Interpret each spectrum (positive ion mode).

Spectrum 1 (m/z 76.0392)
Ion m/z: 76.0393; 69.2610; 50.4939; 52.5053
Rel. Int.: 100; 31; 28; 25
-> Tentative composition C2H6NO2+. A better scan would help confirm this. Retention time: 2.7 min. CE 50.

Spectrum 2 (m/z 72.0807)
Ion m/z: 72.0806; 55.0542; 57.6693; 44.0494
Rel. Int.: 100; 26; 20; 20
label: C4H10N+ precursor; C4H7+ (loss of NH3); -; C2H6N+ (loss of C2H4)
-> The ion is C4H10N+. May be an in-source fragment. Retention time: 2.7 min. CE 50.

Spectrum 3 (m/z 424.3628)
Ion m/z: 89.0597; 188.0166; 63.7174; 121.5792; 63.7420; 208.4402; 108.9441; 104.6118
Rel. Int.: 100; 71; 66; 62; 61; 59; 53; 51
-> Tentative composition C22H50NO6+. A better scan would help confirm this. Much of the strong signal is not assigned to this ion. Retention time: 2.7 min. CE 50.

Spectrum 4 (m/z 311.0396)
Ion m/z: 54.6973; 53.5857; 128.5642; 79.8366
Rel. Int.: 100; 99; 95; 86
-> Tentative composition C10H8KN8O2+. This ion alone may not settle the call. Much of the strong signal is not assigned to this ion. Retention time: 2.7 min. CE 50.

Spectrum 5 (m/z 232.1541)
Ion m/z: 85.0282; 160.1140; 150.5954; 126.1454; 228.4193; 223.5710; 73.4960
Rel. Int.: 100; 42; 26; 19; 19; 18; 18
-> The ion is C11H22NO4+. Much of the strong signal is not assigned to this ion. Retention time: 2.7 min. CE 50.

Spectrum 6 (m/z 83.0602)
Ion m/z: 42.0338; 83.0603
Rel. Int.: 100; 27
label: C2H4N+ (loss of C2H3N); C4H7N2+ precursor
-> The ion is C4H7N2+. A better scan would help confirm this. Retention time: 2.7 min. CE 50.

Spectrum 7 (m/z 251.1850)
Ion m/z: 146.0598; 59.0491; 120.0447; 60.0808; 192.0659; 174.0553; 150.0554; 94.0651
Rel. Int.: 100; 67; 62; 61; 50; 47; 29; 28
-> The ion is C12H27O5+. A better scan would help confirm this. Much of the strong signal is not assigned to this ion. The spectrum may be mixed. Retention time: 2.7 min. CE 50.

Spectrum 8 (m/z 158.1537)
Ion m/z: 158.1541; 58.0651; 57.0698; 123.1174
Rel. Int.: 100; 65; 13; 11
label: C9H20NO+ precursor; C3H8N+ (loss of C6H12O); C4H9+ (loss of C5H11NO); C9H15+ (loss of H2O + NH3)
-> [M+H]+ of C9H19NO; best candidate, uncertain: 2,2,6,6-Tetramethyl-4-piperidinol, CC1(C)CC(O)CC(C)(C)N1. Retention time: 2.7 min. CE 50.
Candidates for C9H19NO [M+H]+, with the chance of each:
56% 2,2,6,6-Tetramethyl-4-piperidinol, CC1(C)CC(O)CC(C)(C)N1
44% other

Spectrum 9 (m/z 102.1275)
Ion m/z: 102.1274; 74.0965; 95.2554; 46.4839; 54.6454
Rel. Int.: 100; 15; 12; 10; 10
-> The ion is C6H16N+. A better scan would help confirm this. Retention time: 2.7 min. CE 50.

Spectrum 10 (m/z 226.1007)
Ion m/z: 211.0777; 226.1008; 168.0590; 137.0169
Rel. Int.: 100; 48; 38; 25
label: C9H13N3OS+•; C10H16N3OS+ precursor; C7H10N3S+ (loss of C3H6O); C6H5N2S+ (loss of C4H11NO)
-> Ion C10H16N3OS+, likely [M+H]+ of C10H15N3OS; structure open. Retention time: 2.7 min. CE 50.

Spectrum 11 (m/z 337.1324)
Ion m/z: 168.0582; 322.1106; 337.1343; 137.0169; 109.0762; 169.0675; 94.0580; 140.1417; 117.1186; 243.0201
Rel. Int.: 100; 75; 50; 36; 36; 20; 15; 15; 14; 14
label: C7H10N3S+ (loss of C8H11NO3); -; C15H21N4O3S+ precursor; C6H5N2S+; C6H9N2+; C9H13OS+ (loss of C6H8N4O2); -; -; -; -
-> Tentative composition C15H21N4O3S+. Retention time: 2.7 min. CE 50.

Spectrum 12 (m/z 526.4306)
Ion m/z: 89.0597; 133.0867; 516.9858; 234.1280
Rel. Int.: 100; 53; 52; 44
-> Tentative composition C27H60NO8+. A better scan would help confirm this. Retention time: 2.7 min. CE 50.

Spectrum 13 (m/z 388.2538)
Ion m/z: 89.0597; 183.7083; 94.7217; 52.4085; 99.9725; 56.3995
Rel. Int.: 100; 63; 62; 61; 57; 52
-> Tentative composition C16H38NO9+. A better scan would help confirm this. Much of the strong signal is not assigned to this ion. Retention time: 2.7 min. CE 50.

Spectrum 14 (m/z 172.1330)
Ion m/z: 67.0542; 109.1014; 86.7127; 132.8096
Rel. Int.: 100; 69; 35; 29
label: C5H7+ (loss of C4H11NO2); C8H13+ (loss of CH5NO2); -; -
-> The ion is C9H18NO2+. Retention time: 2.7 min. CE 50.

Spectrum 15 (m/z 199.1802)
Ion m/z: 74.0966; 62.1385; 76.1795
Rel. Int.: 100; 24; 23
label: C4H12N+ (loss of C7H11NO); -; -
-> Ion C11H23N2O+, likely [M+H]+ of C11H22N2O; structure open. Class: Organic carbonic acids and derivatives. A better scan would help confirm this. Retention time: 2.7 min. CE 50.
Candidates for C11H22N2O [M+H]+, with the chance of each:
18% 3-cyclohexyl-1,1-diethylurea, CCN(CC)C(=O)NC1CCCCC1
82% other

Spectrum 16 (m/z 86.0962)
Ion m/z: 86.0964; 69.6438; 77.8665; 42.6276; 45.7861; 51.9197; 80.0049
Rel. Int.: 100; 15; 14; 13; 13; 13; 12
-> Tentative composition C5H12N+. A better scan would help confirm this. Retention time: 2.7 min. CE 50.

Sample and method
Mass spectrometer: Thermo Orbitrap Exploris 240
Run type: pooled QC
Run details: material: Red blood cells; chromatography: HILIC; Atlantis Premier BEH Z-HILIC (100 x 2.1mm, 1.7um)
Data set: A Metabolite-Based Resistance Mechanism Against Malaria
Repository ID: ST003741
